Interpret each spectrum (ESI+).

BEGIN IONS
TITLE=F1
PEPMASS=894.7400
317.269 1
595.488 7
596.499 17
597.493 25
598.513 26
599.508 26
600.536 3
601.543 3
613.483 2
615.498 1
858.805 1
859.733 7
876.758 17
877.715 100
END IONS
Ion formula probably C57H98NO6+. The selected precursor is its M+2 isotope peak. Retention time: 1544 s.

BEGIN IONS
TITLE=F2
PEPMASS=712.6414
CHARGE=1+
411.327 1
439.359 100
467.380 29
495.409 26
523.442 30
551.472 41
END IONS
Ion formula probably C43H86NO6+. Much of the strong signal is not assigned to this ion. Retention time: 1545 s.

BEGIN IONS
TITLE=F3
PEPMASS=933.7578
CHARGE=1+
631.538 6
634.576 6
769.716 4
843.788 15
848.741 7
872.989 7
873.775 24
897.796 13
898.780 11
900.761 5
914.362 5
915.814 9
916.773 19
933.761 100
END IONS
Ion formula probably C59H101N2O6+. Another ion of the same compound would help confirm this. Retention time: 1548 s.

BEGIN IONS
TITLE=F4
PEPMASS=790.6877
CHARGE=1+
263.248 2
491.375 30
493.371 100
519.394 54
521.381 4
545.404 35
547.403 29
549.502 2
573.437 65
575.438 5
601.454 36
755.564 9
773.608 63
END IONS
Ion formula probably C49H92NO6+. Much of the strong signal is not assigned to this ion. Retention time: 1550 s.

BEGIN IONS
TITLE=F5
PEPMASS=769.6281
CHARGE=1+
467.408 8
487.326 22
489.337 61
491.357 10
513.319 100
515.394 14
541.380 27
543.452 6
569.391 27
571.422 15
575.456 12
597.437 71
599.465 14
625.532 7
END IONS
The ion is C47H86NaO6+. A better scan would help confirm this. Retention time: 1554 s.

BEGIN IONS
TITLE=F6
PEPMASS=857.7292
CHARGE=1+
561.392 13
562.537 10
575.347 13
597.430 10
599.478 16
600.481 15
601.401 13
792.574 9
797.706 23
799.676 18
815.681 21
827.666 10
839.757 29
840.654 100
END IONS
Ion formula probably C53H97N2O6+. Another ion of the same compound would help confirm this. Retention time: 1562 s.

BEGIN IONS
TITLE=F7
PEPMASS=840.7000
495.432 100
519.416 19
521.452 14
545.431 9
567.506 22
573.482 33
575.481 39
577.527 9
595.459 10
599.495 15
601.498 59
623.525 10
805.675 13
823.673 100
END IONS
Ion formula probably C53H94NO6+. A better scan would help confirm this. Retention time: 1562 s.

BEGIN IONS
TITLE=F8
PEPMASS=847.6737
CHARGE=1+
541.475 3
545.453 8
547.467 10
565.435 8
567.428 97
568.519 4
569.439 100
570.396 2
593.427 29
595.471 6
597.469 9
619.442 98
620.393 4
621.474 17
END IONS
The ion is C53H92NaO6+. A better scan would help confirm this. Retention time: 1565 s.

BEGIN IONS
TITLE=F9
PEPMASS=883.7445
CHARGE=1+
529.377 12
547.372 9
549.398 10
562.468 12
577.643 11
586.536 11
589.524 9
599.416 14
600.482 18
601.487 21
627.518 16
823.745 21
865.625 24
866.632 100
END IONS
Ion formula probably C55H99N2O6+. Another ion of the same compound would help confirm this. Retention time: 1567 s.

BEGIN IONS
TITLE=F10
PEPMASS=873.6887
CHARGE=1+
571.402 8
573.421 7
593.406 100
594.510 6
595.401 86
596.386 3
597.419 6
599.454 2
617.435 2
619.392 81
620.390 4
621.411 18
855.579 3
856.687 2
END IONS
The ion is C55H94NaO6+. A better scan would help confirm this. Retention time: 1567 s.

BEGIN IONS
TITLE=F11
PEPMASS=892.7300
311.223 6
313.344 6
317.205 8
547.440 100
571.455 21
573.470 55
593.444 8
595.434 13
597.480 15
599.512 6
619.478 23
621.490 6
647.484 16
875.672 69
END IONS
Ion formula probably C57H98NO6+. A better scan would help confirm this. Retention time: 1569 s.

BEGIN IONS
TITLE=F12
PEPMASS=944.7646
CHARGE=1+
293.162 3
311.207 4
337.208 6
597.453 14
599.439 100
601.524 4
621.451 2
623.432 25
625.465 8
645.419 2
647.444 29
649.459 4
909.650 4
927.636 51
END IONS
Ion formula probably C61H102NO6+. Retention time: 1574 s.

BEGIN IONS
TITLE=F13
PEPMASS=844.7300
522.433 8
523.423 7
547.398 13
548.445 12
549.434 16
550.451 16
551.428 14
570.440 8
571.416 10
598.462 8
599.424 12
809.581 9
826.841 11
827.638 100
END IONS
Ion formula probably C53H96NO6+. The selected precursor is its M+2 isotope peak. Retention time: 1574 s.

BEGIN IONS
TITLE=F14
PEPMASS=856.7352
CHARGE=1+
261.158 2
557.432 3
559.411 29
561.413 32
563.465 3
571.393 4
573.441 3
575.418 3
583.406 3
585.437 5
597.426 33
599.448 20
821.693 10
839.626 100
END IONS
The ion is C54H98NO6+. A better scan would help confirm this. Much of the strong signal is not assigned to this ion. Retention time: 1584 s.

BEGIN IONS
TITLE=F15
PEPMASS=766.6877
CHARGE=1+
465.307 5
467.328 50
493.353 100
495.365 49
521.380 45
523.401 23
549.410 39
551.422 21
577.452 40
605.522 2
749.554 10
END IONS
The ion is C47H92NO6+. A better scan would help confirm this. Much of the strong signal is not assigned to this ion. Retention time: 1588 s.

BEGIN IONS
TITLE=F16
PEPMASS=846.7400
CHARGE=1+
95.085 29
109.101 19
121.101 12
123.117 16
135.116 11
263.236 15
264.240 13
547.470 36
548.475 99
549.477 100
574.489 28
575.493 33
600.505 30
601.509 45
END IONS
Ion formula probably C53H98NO6+. The selected precursor is its M+2 isotope peak. Retention time: 1590 s.

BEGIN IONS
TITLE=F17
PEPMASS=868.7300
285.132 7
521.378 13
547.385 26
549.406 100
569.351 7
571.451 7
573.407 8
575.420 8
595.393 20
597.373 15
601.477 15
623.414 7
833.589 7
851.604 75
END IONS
Ion formula probably C55H98NO6+. A better scan would help confirm this. Retention time: 1592 s.

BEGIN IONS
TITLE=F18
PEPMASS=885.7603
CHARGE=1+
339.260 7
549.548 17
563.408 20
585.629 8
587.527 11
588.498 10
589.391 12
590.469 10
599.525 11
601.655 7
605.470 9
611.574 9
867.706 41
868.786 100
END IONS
The ion is C55H101N2O6+. Another ion of the same compound would help confirm this. Retention time: 1592 s.

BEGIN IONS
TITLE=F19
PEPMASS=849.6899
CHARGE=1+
95.085 1 C7H11+
263.236 1 C18H31O+
545.455 2
547.471 10 C35H63O4+
549.487 4 C35H65O4+
567.437 2
569.453 11
571.469 6
573.487 3 C37H65O4+
593.453 3 C37H62NaO4+
595.468 4
599.503 6 C39H67O4+
621.484 7 C39H66NaO4+
849.693 100 C53H94NaO6+ precursor
END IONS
Ion formula probably C53H94NaO6+. Retention time: 1594 s.

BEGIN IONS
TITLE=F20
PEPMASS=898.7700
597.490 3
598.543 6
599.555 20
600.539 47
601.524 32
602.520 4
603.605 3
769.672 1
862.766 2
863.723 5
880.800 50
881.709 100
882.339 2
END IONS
Ion formula probably C57H102NO6+. The selected precursor is its M+2 isotope peak. Retention time: 1596 s.

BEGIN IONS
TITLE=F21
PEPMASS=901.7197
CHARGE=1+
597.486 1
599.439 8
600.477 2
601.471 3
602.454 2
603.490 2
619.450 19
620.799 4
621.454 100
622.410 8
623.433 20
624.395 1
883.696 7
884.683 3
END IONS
The ion is C57H98NaO6+. A better scan would help confirm this. Retention time: 1599 s.

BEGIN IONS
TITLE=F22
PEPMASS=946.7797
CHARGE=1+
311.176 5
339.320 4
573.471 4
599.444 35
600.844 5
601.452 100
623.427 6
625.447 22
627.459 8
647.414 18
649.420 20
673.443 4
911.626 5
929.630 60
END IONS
Ion formula probably C61H104NO6+. Much of the strong signal is not assigned to this ion. Retention time: 1601 s.

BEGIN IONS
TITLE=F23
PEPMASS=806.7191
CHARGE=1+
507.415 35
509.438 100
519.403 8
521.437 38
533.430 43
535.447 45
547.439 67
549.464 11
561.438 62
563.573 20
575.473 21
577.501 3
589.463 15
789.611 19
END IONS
The ion is C50H96NO6+. Much of the strong signal is not assigned to this ion. Retention time: 1602 s.

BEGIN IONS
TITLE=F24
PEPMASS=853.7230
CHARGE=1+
313.237 7 C18H33O4+
523.409 13
541.400 7
571.390 8
573.437 5
575.457 6
577.482 4 C36H65O5+
579.444 5
597.451 100 C38H61O5+
599.431 10 C37H59O6+
613.429 6
741.563 5
755.544 6
835.643 35
END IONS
Ion formula probably C55H97O6+. Another ion of the same compound would help confirm this. Retention time: 1603 s.

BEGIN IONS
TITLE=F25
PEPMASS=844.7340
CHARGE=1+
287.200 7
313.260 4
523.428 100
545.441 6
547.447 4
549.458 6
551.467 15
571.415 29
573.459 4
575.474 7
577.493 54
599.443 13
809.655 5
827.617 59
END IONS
Ion formula probably C53H98NO6+. Much of the strong signal is not assigned to this ion. Retention time: 1613 s.

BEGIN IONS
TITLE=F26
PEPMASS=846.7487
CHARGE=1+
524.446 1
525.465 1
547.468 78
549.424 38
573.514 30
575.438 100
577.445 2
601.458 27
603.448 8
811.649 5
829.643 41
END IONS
The ion is C53H100NO6+. Much of the strong signal is not assigned to this ion. Retention time: 1615 s.

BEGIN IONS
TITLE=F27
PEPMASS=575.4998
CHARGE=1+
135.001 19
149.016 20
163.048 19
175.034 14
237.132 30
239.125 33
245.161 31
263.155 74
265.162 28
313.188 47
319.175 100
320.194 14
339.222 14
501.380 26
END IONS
The ion is C37H67O4+. A better scan would help confirm this. Much of the strong signal is not assigned to this ion. Retention time: 1621 s.

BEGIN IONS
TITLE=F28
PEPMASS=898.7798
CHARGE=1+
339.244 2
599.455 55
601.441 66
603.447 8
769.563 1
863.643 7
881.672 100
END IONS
Ion formula probably C57H104NO6+. A better scan would help confirm this. Retention time: 1625 s.

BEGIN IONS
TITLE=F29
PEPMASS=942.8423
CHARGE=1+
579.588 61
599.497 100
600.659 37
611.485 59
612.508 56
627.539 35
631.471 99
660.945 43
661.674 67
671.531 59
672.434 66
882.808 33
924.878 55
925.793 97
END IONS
Ion formula probably C60H112NO6+. Retention time: 1630 s.

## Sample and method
Organism: Homo sapiens
Mass spectrometer: LTQ Velos ETD
Clinical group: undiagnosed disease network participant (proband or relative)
Material: blood plasma
Method: LC-MS/MS lipidomics, positive mode
Title: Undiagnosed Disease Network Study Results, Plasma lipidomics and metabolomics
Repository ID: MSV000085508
